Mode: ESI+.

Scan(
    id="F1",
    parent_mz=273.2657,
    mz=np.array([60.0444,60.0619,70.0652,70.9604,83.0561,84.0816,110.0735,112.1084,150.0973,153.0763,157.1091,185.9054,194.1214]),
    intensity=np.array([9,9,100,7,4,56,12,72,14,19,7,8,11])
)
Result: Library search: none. Formula: undetermined. By mass alone: 84.0816 C5H10N+, 70.0652 C4H8N+, 60.0444 C2H6NO+. tR 1.1 min.

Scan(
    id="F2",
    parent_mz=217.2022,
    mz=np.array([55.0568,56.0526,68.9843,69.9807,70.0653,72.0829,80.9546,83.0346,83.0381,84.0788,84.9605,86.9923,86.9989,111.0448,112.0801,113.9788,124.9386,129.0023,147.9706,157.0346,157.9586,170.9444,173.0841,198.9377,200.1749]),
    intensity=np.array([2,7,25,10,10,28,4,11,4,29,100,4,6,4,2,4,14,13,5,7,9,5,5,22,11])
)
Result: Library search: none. Formula: undetermined. Losses from the precursor: NH3 to 200.1749. By mass alone: 70.0653 C4H8N+. tR 1.1 min.

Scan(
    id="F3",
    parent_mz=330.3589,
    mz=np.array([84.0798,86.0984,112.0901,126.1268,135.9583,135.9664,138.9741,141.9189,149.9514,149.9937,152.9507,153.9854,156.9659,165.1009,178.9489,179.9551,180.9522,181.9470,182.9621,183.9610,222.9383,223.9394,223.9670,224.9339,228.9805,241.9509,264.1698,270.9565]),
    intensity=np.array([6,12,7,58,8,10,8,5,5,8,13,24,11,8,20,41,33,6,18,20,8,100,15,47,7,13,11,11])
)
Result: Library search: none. Formula: undetermined. By mass alone: 126.1268 C8H16N+, 84.0798 C5H10N+. tR 1.2 min.

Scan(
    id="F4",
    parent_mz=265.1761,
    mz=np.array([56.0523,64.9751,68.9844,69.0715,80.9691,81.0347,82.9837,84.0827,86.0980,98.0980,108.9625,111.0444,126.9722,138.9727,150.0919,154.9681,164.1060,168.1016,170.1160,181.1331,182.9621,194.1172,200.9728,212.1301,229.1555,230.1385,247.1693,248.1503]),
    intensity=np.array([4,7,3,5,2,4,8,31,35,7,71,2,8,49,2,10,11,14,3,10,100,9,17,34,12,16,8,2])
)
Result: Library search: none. Formula: undetermined. Losses from the precursor: H2O + NH3 to 230.1385, 2 H2O to 229.1555. tR 1.2 min.

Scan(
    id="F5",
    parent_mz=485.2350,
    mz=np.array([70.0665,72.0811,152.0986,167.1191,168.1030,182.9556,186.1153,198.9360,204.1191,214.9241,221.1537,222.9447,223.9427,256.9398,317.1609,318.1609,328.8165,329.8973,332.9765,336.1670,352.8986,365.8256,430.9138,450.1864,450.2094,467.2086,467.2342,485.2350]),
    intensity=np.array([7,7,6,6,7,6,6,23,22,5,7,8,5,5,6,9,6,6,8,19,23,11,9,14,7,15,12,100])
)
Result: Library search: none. Formula: undetermined. By mass alone: 167.1191 C9H15N2O+, 72.0811 C4H10N+. tR 1.2 min.

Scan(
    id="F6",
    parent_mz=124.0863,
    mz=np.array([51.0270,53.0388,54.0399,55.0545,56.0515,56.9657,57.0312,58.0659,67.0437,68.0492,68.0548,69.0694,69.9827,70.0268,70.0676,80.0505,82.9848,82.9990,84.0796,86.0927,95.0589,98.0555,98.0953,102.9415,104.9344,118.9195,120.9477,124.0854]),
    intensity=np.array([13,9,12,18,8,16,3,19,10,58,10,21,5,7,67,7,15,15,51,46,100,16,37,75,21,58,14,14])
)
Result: Fragments: 84.0796 C5H10N+, 69.0694 C5H9+, 68.0492 C4H6N+. Tentative composition C6H10N3+. Some main peaks are unassigned, so the spectrum may be mixed. tR 1.2 min.

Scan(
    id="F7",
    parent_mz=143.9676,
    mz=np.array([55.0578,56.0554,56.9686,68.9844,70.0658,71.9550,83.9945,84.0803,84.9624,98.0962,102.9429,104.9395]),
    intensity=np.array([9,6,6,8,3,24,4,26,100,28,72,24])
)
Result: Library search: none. Formula: undetermined. tR 1.2 min.

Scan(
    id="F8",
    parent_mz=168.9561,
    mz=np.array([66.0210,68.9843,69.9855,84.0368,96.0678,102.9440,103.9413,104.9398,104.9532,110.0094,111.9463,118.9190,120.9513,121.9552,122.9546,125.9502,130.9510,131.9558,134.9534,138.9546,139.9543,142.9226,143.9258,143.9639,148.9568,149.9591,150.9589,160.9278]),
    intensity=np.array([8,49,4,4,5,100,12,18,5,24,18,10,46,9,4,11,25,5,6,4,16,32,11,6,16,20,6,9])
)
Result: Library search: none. Formula: undetermined. Losses from the precursor: HNCO to 125.9502, CH2O2 + H2O to 104.9398. tR 1.2 min.

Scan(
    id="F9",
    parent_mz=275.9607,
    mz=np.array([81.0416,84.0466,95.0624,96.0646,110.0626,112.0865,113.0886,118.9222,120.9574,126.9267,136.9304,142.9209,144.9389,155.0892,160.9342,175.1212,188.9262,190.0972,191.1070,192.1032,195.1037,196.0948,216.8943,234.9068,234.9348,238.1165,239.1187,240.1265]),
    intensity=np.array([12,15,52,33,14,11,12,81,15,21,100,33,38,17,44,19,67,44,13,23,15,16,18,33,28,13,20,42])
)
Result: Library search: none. Formula: undetermined. tR 1.3 min.

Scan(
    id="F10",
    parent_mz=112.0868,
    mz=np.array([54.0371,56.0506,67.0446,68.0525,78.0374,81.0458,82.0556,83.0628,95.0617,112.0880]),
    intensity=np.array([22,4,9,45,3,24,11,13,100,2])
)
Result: Tentative composition C5H10N3+. This ion alone may not settle the call. tR 1.3 min.

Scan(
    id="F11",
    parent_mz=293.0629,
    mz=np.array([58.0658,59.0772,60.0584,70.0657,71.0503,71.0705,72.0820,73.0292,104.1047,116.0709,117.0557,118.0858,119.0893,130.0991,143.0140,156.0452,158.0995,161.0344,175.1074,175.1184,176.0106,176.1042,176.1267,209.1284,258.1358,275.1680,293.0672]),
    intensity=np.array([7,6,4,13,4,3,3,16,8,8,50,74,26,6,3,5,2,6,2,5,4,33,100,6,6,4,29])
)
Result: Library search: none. Formula: undetermined. By mass alone: 118.0858 C5H12NO2+, 116.0709 C5H10NO2+, 73.0292 C3H5O2+, 70.0657 C4H8N+, 58.0658 C3H8N+. tR 1.3 min.

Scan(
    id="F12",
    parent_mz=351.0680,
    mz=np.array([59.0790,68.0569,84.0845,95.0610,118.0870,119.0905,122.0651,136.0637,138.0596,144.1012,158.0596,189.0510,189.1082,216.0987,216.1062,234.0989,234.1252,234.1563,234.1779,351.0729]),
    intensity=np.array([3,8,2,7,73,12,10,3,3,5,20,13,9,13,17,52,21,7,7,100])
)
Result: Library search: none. Formula: undetermined. By mass alone: 118.0870 C5H12NO2+, 95.0610 C5H7N2+. tR 1.3 min.

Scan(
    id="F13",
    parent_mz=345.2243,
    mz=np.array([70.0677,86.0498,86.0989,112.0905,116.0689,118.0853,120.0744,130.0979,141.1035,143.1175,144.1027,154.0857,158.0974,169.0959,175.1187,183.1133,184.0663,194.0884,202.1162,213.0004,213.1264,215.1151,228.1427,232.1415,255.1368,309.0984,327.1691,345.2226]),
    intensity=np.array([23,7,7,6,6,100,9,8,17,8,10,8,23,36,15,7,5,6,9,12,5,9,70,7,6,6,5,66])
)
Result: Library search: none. Formula: undetermined. By mass alone: 144.1027 C7H14NO2+, 118.0853 C5H12NO2+. tR 1.3 min.

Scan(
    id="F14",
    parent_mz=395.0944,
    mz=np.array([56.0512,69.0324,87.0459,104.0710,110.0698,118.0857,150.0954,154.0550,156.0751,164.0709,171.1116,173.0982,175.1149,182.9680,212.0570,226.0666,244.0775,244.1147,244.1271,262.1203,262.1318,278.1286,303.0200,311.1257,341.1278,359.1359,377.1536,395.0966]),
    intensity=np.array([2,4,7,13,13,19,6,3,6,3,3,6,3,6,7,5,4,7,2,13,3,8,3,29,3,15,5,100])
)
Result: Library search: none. Formula: undetermined. By mass alone: 118.0857 C5H12NO2+, 104.0710 C4H10NO2+. tR 1.3 min.

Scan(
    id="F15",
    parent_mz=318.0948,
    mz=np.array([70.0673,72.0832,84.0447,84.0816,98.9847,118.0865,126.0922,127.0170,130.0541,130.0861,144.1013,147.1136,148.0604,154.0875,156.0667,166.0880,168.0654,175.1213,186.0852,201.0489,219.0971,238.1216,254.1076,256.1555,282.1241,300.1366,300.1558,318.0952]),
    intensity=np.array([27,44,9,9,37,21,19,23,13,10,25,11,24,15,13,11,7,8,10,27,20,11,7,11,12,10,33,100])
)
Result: Composition C11H21KNO7+; not identified further. This ion alone may not settle the call. tR 1.3 min.

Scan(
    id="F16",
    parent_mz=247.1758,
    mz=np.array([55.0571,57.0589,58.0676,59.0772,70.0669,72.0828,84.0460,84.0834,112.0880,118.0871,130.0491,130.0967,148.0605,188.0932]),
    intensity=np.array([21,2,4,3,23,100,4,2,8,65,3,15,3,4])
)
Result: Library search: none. Formula: undetermined. By mass alone: 130.0967 C5H12N3O+, 118.0871 C5H12NO2+. tR 1.4 min.

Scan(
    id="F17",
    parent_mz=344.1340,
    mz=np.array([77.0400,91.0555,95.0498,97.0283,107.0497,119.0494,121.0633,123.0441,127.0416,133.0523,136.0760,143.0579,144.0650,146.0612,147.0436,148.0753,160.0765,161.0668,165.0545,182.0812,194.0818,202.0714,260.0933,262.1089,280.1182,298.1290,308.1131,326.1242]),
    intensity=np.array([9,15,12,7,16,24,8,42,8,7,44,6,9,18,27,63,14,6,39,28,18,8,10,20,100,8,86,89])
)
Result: [M+H]+ of C15H21NO8; probably N-Fructosyl tyrosine, O=C(O)C(Cc1ccc(O)cc1)NCC1(O)OC(CO)C(O)C1O or a near isomer. (p = 0.82). tR 1.4 min.
Chance of each structure for C15H21NO8 [M+H]+: 18% N-(1-deoxy-fructopyranos-1-yl)-tyrosine betaine, O=C(O)C(Cc1ccc(O)cc1)NCC1(O)OCC(O)C(O)C1O; 17% N-Fructosyl tyrosine, O=C(O)C(Cc1ccc(O)cc1)NCC1(O)OC(CO)C(O)C1O; 3% O=C(O)C(Cc1ccc(O)cc1)NCC(=O)C(O)C(O)C(O)CO; 62% none of these

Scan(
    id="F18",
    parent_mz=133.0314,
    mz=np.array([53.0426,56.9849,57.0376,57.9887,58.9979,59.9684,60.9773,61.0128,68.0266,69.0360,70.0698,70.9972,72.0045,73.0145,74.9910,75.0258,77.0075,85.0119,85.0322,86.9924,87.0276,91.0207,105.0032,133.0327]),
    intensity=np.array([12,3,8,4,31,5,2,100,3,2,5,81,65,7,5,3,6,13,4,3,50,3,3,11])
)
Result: Tentative composition C5H9O2S+. This ion alone may not settle the call. Some main peaks are unassigned, so the spectrum may be mixed. tR 1.4 min.

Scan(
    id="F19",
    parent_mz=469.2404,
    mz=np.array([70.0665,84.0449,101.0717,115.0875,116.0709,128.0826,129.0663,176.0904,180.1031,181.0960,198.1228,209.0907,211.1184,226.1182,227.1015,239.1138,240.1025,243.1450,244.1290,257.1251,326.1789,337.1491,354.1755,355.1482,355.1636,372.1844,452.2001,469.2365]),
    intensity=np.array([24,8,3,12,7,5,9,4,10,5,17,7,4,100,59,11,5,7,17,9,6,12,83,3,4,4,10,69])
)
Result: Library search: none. Formula: undetermined. By mass alone: 116.0709 C5H10NO2+, 115.0875 C5H11N2O+, 84.0449 C4H6NO+. tR 1.4 min.

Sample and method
Source given for the study: vinegar
Instrument: Agilent 5977B,  TripleTOF5600
Material: commercial vinegar
Title: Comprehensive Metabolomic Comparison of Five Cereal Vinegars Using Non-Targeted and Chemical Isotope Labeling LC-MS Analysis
Tags: GC-MS, LC-MS
